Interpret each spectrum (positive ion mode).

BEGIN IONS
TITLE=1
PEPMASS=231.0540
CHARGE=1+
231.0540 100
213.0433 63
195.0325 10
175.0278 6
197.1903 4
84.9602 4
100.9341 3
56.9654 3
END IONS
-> Reads as metal adduct ion. Retention 160 s.

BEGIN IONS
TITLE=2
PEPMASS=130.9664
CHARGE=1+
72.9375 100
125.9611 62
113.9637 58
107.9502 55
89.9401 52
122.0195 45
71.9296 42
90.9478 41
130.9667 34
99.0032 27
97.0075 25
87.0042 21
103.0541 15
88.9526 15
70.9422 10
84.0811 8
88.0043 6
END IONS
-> Probably not a sample metabolite as such: iron adduct ion, FeC2H5NO2+. Retention 155 s.

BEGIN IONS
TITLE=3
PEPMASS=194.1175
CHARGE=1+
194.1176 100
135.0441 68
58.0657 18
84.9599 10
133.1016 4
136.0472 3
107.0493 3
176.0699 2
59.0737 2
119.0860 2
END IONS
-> Losses from the precursor: C3H9N to 135.0441. [M]+ of C11H16NO2; best candidate, uncertain: (4-carboxyphenyl)methyl-trimethylazanium, C[N+](C)(C)Cc1ccc(C(=O)O)cc1. Retention 155 s.
Chance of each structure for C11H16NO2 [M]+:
- (4-carboxyphenyl)methyl-trimethylazanium, C[N+](C)(C)Cc1ccc(C(=O)O)cc1 (56%)
- (3-carboxyphenyl)methyl-trimethylazanium, C[N+](C)(C)Cc1cccc(C(=O)O)c1 (6%)
- something else (38%)

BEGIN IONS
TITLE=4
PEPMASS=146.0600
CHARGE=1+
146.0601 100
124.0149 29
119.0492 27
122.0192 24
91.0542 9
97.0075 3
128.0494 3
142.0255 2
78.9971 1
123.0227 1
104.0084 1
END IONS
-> Losses from the precursor: H2O to 128.0494, HCN to 119.0492. Composition C9H8NO+; not identified further. Retention 156 s.

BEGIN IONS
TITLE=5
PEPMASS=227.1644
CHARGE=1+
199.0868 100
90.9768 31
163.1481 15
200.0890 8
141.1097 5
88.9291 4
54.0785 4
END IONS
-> Losses from the precursor: CH2O2 + H2O to 163.1481. Ion formula probably C13H23O3+. Another ion of the same compound would help confirm this. Much of the strong signal is not assigned to this ion. Retention 152 s.

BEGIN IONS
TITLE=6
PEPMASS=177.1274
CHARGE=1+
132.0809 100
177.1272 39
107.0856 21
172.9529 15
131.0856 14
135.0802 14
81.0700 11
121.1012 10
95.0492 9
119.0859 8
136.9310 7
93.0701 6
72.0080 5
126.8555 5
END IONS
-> Losses from the precursor: C3H6 to 135.0802, C2H6O to 131.0856. Composition C12H17O+; not identified further. Retention 151 s.

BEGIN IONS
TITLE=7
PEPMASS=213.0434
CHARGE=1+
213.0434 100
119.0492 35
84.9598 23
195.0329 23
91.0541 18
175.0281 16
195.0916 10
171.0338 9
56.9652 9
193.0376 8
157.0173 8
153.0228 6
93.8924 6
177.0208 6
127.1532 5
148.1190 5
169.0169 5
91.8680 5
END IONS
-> Probably not a sample metabolite as such: calcium adduct ion, CaC8H13O4+. A better scan would help confirm this. Retention 160 s.

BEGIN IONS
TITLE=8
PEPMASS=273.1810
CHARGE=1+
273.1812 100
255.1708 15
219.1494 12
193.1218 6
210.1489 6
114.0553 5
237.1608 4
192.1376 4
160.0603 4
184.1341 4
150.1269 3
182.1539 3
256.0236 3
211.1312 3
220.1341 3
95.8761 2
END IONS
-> Losses from the precursor: H2O to 255.1708, 2 H2O to 237.1608, 3 H2O to 219.1494. Ion C13H25N2O4+, likely [M+H]+ of C13H24N2O4; structure open. Retention 143 s.

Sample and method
Study organism: Rhinoceros
MS platform: Q Exactive
Study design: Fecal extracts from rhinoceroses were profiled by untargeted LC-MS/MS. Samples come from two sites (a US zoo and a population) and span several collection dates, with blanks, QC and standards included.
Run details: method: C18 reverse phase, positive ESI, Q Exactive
Dataset: SD Zoo - Rhino fecal samples 2019
